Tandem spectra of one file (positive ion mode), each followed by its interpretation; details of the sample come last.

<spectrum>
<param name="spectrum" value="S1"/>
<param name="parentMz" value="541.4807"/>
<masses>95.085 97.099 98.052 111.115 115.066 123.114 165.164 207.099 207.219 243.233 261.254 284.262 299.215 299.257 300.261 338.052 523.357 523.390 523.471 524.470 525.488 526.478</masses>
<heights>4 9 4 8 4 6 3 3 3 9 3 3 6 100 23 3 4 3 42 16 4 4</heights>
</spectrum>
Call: Ion C33H65O5+, likely [M+H]+ of C33H64O5; structure open. Likely class: Glycerolipids. Estimated probability 0.94. Retention time: 8.8 min.
Peaks: 97.099 = C7H13+; 111.115 = C8H15+; 243.233 = C15H31O2+; 299.257 = C18H35O3+; 523.471 = C33H63O4+ loss of H2O

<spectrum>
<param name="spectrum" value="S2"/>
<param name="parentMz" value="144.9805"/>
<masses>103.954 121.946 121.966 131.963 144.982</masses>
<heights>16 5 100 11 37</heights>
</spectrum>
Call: Likely inorganic or metal-containing ion. Estimated probability 0.80. Retention time: 8.2 min.

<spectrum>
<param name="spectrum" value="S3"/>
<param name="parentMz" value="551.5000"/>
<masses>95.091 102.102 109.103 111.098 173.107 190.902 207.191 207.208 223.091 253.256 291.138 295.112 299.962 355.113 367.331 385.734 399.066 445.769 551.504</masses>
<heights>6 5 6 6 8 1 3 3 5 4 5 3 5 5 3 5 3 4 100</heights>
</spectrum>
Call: Ion formula probably C35H67O4+. This scan alone may not settle the call. Retention time: 8.5 min.

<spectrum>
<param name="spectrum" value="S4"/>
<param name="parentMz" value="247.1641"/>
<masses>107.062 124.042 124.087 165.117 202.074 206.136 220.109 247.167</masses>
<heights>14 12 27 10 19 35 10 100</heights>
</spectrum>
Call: Ion formula probably C11H23N2O4+. Retention time: 8.2 min.

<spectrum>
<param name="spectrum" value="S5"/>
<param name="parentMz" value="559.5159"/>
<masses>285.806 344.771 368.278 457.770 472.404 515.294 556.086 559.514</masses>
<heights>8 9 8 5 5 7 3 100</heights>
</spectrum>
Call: Composition C34H68N2NaO2+; not identified further. This ion alone may not settle the call. Retention time: 8.5 min.

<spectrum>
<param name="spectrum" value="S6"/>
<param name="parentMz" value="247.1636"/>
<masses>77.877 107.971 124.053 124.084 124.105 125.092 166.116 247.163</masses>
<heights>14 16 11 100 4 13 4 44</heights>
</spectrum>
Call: Composition C12H19N6+; not identified further. This scan alone may not settle the call. Some main peaks are unassigned, so the spectrum may be mixed. Retention time: 8.7 min.

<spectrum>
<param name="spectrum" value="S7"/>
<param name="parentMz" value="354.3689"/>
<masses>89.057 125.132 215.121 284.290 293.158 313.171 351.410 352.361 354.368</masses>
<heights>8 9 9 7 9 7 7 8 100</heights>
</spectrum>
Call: Ion formula probably C23H48NO+. This scan alone may not settle the call. Retention time: 8.7 min.

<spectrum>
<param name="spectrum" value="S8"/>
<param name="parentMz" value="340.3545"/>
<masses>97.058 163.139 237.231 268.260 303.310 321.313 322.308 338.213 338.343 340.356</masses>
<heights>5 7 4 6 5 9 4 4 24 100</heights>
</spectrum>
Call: Composition C22H46NO+; not identified further. This scan alone may not settle the call. Retention time: 8.7 min.

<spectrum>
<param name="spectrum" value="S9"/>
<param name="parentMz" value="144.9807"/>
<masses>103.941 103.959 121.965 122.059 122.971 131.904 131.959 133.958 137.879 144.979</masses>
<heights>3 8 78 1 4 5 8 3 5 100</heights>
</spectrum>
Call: Likely inorganic or metal-containing ion. Estimated probability 0.80. Retention time: 8.7 min.

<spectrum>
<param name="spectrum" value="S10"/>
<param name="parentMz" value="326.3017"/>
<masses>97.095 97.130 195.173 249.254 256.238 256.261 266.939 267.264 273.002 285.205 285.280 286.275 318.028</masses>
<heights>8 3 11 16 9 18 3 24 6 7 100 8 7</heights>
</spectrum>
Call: Composition C20H40NO2+; not identified further. This scan alone may not settle the call. Estimated probability 0.93. Retention time: 8.2 min.
Peaks: 195.173 = C13H23O+ loss of C7H17NO; 249.254 = C18H33+ loss of C2H7NO2; 256.261 = C16H34NO+ loss of C4H6O; 267.264 = C18H35O+ loss of C2H5NO; 285.280 = C18H37O2+ loss of C2H3N; 286.275 = C17H36NO2+ loss of C3H4

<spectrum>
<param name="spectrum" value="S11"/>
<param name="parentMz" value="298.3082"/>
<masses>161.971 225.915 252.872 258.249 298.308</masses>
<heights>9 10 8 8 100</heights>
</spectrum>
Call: Ion formula probably C19H40NO+. Retention time: 8.6 min.

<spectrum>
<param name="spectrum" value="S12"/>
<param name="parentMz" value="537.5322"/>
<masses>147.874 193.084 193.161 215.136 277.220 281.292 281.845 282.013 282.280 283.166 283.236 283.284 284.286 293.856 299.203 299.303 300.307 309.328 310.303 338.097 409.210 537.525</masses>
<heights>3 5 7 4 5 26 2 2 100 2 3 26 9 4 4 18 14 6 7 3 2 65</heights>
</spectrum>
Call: Ranked ion formulas (unconfirmed): C34H69N2O2+ 0.29. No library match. Retention time: 8.5 min.

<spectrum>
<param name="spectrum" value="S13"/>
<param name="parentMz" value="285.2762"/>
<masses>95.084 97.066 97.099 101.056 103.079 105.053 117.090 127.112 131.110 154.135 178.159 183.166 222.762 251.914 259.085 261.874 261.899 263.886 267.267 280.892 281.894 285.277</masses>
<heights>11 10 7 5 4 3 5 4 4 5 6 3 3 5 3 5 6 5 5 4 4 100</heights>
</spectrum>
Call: Ion formula probably C18H37O2+. Retention time: 8.2 min.

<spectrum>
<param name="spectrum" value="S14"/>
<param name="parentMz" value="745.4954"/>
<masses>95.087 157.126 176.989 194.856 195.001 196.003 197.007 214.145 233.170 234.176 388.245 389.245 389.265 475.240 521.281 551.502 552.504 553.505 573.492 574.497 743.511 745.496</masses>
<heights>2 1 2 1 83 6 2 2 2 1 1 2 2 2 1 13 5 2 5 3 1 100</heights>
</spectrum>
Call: Ion C38H75NaO10P+, likely [M+Na]+ of C38H75O10P; structure open. Estimated probability 0.88. Retention time: 8.6 min.

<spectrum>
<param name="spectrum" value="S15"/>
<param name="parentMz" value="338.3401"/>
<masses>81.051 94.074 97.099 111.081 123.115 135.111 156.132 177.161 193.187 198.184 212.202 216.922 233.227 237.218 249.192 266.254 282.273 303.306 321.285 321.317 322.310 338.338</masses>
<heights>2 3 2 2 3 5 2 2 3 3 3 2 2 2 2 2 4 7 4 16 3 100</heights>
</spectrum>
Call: A weak lead: FA 22:1 amide, C22H43NO, [M+H]+. Estimated probability 0.58. Retention time: 8.4 min.
Peaks: 97.099 = C7H13+; 111.081 = C7H11O+; 123.115 = C9H15+; 177.161 = C13H21+ loss of C9H23NO; 198.184 = C12H24NO+ loss of C10H20; 212.202 = C13H26NO+ loss of C9H18; 237.218 = C16H29O+ loss of C6H15N; 303.306 = C22H39+ loss of H2O + NH3; 321.317 = C22H41O+ loss of NH3; 322.310 = C21H40NO+ loss of CH4; 338.338 = C22H44NO+ precursor

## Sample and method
Organism or sample type: Staphylococcus aureus
Mass spectrometer: maXis
Clinical group: atopic dermatitis
Material: bacterial isolate extract
Extract: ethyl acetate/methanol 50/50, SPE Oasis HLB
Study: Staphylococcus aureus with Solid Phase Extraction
